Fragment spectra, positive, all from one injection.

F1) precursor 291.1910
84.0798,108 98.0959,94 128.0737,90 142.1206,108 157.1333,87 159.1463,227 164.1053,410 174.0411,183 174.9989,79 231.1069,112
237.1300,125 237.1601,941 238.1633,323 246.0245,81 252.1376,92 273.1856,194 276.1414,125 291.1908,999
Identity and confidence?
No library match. No formula scored well. Small ions: 157.1333 C8H17N2O+, 98.0959 C6H12N+, 84.0798 C5H10N+. RT 0.5 min.

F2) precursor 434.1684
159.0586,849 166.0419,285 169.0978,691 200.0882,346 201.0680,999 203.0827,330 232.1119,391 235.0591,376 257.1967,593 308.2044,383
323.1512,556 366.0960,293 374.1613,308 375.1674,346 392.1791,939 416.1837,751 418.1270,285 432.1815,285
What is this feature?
Tentative composition C22H25N3NaO5+. This ion alone may not settle the call. RT 0.5 min.

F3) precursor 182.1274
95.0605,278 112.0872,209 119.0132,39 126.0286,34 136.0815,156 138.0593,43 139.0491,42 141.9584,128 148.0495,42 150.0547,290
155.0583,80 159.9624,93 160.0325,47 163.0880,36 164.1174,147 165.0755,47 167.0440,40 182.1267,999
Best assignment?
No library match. No formula scored well. Small ions: 164.1174 C9H14N3+, 95.0605 C5H7N2+. RT 0.6 min.

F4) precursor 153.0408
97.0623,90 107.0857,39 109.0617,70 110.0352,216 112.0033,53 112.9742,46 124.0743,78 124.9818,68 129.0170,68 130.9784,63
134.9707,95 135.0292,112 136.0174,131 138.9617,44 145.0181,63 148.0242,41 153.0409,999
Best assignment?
Likely formula C5H4N4O2 ([M+H]+, ion C5H5N4O2+). RT 0.6 min.

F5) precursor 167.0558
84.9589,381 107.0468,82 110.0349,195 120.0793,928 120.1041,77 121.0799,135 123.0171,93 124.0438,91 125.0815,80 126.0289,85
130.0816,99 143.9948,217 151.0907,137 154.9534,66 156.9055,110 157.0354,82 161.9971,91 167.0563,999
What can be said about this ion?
Composition C6H7N4O2+; not identified further. A better scan would help confirm this. Some main peaks are unassigned, so the spectrum may be mixed. RT 0.6 min.

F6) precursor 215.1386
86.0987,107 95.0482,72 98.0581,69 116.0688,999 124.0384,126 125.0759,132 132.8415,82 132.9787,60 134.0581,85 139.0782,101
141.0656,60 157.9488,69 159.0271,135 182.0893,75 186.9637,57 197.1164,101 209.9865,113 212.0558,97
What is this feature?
Composition C10H19N2O3+; not identified further. A better scan would help confirm this. Some main peaks are unassigned, so the spectrum may be mixed. RT 0.6 min.

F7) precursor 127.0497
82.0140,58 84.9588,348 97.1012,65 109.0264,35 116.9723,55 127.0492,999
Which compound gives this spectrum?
Tentative composition C5H7N2O2+. RT 0.7 min.

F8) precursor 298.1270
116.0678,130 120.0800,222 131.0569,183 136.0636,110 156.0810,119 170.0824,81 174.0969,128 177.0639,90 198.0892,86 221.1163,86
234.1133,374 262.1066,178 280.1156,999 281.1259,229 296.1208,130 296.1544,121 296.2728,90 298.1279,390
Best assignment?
Composition C14H20NO6+; not identified further. A better scan would help confirm this. RT 0.7 min.
Annotated peaks: m/z 298.1279 precursor; m/z 280.1156 C14H18NO5+ loss of H2O; m/z 262.1066 C14H16NO4+ loss of 2 H2O; m/z 221.1163 C13H17O3+ loss of CH3NO3; m/z 120.0800 C8H10N+

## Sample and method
Species: Homo sapiens
Mass spectrometer: maXis impact HD
Preparation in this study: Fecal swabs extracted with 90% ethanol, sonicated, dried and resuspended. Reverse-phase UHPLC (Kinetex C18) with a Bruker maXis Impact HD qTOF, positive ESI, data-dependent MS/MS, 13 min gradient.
Extract: 90% ethanol-water
Material: stool (fecal swab)
Method: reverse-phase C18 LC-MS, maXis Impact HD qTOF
Study: American Gut Phase 1 - Metabolomics
Keywords: human, stool, fecal, metabolome
